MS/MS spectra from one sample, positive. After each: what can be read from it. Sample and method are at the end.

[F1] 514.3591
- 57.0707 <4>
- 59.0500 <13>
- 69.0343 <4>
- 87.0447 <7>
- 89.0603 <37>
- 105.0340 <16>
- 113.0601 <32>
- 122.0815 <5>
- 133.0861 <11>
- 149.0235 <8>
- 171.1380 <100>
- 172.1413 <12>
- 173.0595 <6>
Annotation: Low-mass fragments fit 113.0601 C6H9O2+, 89.0603 C4H9O2+, 59.0500 C3H7O+. Commonly read as 89.0603 (polyethylene glycol unit), though other structures fit. RT 1211 s.

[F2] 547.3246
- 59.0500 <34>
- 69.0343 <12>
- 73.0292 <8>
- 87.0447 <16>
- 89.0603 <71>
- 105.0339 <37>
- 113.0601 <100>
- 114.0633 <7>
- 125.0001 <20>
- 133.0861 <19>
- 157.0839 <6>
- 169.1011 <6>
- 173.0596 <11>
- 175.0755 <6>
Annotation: Low-mass fragments fit 113.0601 C6H9O2+, 89.0603 C4H9O2+, 59.0500 C3H7O+. Commonly read as 89.0603 (polyethylene glycol unit), though other structures fit. RT 1211 s.

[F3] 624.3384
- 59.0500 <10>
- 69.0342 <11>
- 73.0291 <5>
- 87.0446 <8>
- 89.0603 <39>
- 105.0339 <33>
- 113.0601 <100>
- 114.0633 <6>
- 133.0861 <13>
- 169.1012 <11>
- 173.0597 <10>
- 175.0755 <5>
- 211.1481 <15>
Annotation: Low-mass fragments fit 113.0601 C6H9O2+, 89.0603 C4H9O2+, 69.0342 C4H5O+. Commonly read as 89.0603 (polyethylene glycol unit), though other structures fit. RT 1212 s.

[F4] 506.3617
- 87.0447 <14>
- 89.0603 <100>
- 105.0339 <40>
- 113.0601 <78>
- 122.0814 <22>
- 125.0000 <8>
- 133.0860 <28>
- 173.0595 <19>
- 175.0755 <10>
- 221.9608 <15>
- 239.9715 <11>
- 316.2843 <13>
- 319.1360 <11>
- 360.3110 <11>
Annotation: Low-mass fragments fit 122.0814 C4H12NO3+, 113.0601 C6H9O2+, 89.0603 C4H9O2+. Commonly read as 89.0603 (polyethylene glycol unit), though other structures fit. RT 1212 s.

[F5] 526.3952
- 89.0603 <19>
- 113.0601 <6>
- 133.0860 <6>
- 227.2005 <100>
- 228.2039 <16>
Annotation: Low-mass fragments fit 113.0601 C6H9O2+, 89.0603 C4H9O2+. Commonly read as 89.0603 (polyethylene glycol unit), though other structures fit. RT 1213 s.

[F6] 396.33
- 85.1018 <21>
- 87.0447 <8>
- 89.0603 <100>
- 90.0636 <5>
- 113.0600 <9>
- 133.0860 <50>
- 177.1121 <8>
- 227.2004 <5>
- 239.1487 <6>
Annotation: Low-mass fragments fit 113.0600 C6H9O2+, 89.0603 C4H9O2+, 85.1018 C6H13+. Commonly read as 89.0603 (polyethylene glycol unit), though other structures fit. RT 1213 s.

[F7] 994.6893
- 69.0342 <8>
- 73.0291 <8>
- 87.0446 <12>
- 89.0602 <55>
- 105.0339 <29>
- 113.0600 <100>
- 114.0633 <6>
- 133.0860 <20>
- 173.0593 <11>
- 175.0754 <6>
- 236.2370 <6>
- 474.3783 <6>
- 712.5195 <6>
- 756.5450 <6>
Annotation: Low-mass fragments fit 113.0600 C6H9O2+, 89.0602 C4H9O2+, 87.0446 C4H7O2+. Commonly read as 89.0602 (polyethylene glycol unit), though other structures fit. RT 1213 s.

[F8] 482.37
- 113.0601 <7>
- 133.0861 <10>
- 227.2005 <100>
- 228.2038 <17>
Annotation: Low-mass fragments fit 113.0601 C6H9O2+. RT 1214 s.

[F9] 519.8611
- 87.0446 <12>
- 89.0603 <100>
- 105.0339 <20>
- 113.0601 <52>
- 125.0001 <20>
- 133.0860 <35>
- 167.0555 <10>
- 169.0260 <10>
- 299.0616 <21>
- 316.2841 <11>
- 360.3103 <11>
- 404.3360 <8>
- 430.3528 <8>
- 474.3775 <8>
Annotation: Likely siloxane background ion. A better scan would help confirm this. RT 1214 s.

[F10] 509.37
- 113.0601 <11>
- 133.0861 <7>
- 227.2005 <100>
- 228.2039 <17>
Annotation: Low-mass fragments fit 113.0601 C6H9O2+. RT 1214 s.

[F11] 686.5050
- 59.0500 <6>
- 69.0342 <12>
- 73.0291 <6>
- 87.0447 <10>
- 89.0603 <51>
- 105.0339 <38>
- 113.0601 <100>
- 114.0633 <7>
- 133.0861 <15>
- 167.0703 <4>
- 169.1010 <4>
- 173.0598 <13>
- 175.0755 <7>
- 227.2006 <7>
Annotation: Low-mass fragments fit 113.0601 C6H9O2+, 89.0603 C4H9O2+, 69.0342 C4H5O+. Commonly read as 89.0603 (polyethylene glycol unit), though other structures fit. RT 1214 s.

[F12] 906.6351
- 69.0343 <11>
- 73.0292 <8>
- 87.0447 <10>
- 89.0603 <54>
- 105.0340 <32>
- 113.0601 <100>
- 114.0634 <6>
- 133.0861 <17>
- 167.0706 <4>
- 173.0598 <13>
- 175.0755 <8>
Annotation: Low-mass fragments fit 113.0601 C6H9O2+, 89.0603 C4H9O2+, 69.0343 C4H5O+. Commonly read as 89.0603 (polyethylene glycol unit), though other structures fit. RT 1214 s.

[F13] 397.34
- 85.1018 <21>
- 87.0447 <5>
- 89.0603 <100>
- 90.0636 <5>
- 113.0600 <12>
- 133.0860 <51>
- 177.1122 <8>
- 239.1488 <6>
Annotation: Low-mass fragments fit 113.0600 C6H9O2+, 89.0603 C4H9O2+, 85.1018 C6H13+. Commonly read as 89.0603 (polyethylene glycol unit), though other structures fit. RT 1215 s.

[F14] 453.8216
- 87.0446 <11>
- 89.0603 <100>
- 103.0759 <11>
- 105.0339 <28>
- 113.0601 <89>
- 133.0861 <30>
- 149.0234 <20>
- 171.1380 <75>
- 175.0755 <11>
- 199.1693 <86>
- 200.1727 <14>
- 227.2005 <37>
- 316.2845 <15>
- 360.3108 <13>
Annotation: Low-mass fragments fit 113.0601 C6H9O2+, 89.0603 C4H9O2+, 87.0446 C4H7O2+. Commonly read as 89.0603 (polyethylene glycol unit), though other structures fit. RT 1215 s.

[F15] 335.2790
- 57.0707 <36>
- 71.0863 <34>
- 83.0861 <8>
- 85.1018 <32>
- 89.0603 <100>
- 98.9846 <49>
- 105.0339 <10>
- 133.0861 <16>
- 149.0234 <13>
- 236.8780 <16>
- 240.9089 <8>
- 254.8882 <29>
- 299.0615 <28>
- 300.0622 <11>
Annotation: Low-mass fragments fit 89.0603 C4H9O2+, 71.0863 C5H11+, 57.0707 C4H9+. Commonly read as 89.0603 (polyethylene glycol unit), though other structures fit. RT 1215 s.

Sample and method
Organism: Theonella swinhoei
Mass spectrometer: Q Exactive
Preparation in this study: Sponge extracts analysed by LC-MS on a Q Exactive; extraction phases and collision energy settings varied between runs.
Project: Theonella swinhoei (white chemotype)
